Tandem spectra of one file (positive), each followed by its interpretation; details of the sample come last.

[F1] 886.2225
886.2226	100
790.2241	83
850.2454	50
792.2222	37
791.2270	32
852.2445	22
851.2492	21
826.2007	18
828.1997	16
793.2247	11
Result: Losses from the precursor: HCl to 850.2454, C2H4O2 to 826.2007. RT 2.4 min.

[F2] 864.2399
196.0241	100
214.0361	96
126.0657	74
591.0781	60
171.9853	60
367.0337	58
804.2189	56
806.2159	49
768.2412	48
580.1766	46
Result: Losses from the precursor: C2H4O2 to 804.2189. Small ions: 126.0657 C5H8N3O+. RT 2.4 min.

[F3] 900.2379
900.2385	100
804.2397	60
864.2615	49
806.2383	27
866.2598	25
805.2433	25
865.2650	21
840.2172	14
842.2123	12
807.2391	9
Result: Losses from the precursor: HCl to 864.2615, C2H4O2 to 840.2172. RT 2.8 min.

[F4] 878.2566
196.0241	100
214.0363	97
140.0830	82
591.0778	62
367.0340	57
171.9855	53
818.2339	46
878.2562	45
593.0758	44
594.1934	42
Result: Losses from the precursor: C2H4O2 to 818.2339. RT 2.9 min.

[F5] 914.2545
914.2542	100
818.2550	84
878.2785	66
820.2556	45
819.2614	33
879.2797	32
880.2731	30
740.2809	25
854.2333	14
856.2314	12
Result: Losses from the precursor: HCl to 878.2785, C2H4O2 to 854.2333. RT 3.3 min.

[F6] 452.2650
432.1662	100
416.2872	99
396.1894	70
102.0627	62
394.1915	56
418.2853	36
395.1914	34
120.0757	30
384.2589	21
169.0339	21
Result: Losses from the precursor: HCl to 416.2872. RT 3.3 min.

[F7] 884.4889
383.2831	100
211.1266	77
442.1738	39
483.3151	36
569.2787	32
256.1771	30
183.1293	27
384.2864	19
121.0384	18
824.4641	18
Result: Losses from the precursor: C2H4O2 to 824.4641. RT 3.4 min.

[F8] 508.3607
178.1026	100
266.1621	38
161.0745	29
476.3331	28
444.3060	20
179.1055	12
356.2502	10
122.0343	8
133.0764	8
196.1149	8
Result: Losses from the precursor: CH4O to 476.3331. Small ions: 133.0764 C8H9N2+, 122.0343 C5H4N3O+. RT 3.6 min.

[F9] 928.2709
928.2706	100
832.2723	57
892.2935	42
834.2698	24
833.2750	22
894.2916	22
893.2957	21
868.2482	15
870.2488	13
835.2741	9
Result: Losses from the precursor: HCl to 892.2935, C2H4O2 to 868.2482. RT 3.6 min.

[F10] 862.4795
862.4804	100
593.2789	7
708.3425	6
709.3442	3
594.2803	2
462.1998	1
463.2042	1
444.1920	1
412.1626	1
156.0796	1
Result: Tentative composition C45H69N5NaO8S+. A better scan would help confirm this. Confidence 0.68. RT 3.7 min.

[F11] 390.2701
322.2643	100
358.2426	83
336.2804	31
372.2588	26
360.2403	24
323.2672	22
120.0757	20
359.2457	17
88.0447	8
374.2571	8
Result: Losses from the precursor: H2O to 372.2588, CH4O to 358.2426. RT 3.7 min.

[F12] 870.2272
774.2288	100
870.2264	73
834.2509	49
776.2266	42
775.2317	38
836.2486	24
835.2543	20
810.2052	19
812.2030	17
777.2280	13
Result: Losses from the precursor: HCl to 834.2509, C2H4O2 to 810.2052. RT 3.8 min.

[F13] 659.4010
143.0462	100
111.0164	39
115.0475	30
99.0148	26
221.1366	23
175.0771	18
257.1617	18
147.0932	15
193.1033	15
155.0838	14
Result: Unassigned. RT 3.8 min.

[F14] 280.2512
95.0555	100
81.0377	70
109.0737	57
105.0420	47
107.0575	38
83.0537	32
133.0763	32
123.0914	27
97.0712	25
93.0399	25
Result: Small ions: 123.0914 C7H11N2+. RT 3.9 min.

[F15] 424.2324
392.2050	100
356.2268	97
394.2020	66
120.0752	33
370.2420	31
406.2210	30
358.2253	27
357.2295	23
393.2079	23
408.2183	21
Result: Losses from the precursor: H2O to 406.2210, CH4O to 392.2050. RT 3.9 min.

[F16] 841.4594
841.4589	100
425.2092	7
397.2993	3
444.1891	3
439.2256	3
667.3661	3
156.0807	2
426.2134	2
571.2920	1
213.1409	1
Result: Small ions: 156.0807 C11H10N+. RT 3.9 min.

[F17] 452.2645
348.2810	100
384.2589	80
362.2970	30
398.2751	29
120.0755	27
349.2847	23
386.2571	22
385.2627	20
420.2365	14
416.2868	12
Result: Losses from the precursor: CH4O to 420.2365, HCl to 416.2868. RT 4.0 min.

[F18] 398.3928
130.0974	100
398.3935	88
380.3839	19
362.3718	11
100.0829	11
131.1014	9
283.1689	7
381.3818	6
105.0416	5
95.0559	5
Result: Losses from the precursor: 2 H2O to 362.3718. Small ions: 130.0974 C5H12N3O+. RT 4.2 min.

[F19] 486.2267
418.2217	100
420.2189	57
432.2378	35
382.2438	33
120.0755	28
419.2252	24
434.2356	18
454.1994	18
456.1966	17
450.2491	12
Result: Losses from the precursor: CH4O to 454.1994, HCl to 450.2491. RT 4.2 min.

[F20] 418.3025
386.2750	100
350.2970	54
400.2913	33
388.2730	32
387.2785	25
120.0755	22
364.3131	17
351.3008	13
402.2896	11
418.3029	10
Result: Losses from the precursor: H2O to 400.2913, CH4O to 386.2750. RT 4.5 min.

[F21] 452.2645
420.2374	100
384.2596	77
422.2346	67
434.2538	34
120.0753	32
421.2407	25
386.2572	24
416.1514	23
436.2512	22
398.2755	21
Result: Losses from the precursor: H2O to 434.2538, CH4O to 420.2374. RT 4.7 min.

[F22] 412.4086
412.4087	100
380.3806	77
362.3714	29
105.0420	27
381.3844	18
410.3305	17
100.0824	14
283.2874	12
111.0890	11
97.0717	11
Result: Losses from the precursor: CH4O to 380.3806. RT 4.8 min.

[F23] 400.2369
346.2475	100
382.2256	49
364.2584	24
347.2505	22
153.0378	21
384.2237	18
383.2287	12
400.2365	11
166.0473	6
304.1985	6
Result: Losses from the precursor: H2O to 382.2256, HCl to 364.2584. RT 4.9 min.

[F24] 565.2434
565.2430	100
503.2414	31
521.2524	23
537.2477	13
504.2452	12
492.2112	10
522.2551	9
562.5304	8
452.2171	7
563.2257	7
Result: Losses from the precursor: CO to 537.2477, CO2 to 521.2524. RT 5.2 min.

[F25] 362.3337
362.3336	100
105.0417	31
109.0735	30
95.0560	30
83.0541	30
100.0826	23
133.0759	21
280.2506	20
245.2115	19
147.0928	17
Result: Small ions: 133.0759 C8H9N2+. RT 5.3 min.

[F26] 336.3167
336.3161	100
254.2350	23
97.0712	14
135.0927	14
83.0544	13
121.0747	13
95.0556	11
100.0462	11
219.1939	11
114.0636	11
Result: Unknown. RT 5.4 min.

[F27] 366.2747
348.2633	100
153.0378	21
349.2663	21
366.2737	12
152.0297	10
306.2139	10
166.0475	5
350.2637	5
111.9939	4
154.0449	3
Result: Losses from the precursor: H2O to 348.2633. Formula candidates: C20H36N3O3+ (23% of fragment height). RT 5.5 min.

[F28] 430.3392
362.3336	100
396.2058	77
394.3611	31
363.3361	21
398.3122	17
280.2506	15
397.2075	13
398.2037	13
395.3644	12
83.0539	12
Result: Losses from the precursor: CH4O to 398.3122, HCl to 394.3611. RT 5.5 min.

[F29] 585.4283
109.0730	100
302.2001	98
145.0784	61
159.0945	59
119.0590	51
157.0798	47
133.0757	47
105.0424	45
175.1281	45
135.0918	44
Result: Small ions: 135.0918 C8H11N2+, 133.0757 C8H9N2+. RT 5.6 min.

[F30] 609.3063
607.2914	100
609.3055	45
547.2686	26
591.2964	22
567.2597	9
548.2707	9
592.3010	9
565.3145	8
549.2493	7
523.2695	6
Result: Formula candidates: C34H42N4NaO5+ (82% of fragment height). RT 5.6 min.

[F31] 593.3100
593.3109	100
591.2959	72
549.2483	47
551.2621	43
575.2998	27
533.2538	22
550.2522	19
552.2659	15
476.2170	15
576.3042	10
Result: Losses from the precursor: H2O to 575.2998, C3H6 to 551.2621. RT 5.7 min.

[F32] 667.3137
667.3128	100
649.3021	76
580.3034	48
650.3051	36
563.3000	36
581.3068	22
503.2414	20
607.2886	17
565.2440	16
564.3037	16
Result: Tentative composition C38H43N4O7+. RT 5.8 min.

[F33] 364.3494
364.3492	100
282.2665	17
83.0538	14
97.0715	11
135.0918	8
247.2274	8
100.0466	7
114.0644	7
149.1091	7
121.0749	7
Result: Small ions: 135.0918 C8H11N2+. RT 5.9 min.

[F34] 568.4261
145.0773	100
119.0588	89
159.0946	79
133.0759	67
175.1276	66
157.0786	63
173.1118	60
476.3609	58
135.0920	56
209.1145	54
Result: Small ions: 135.0920 C8H11N2+, 133.0759 C8H9N2+. RT 5.9 min.

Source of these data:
Source: Moorena bouillonii
Instrument: impact HD
This injection: setting: Guam; material: cyanobacterial biomass; latitude and longitude as deposited: 13.44 N, 144.63 E; shrimp association: shrimp; extract: dichloromethane-methanol (2:1)
Study: Moorena bouillonii extracts
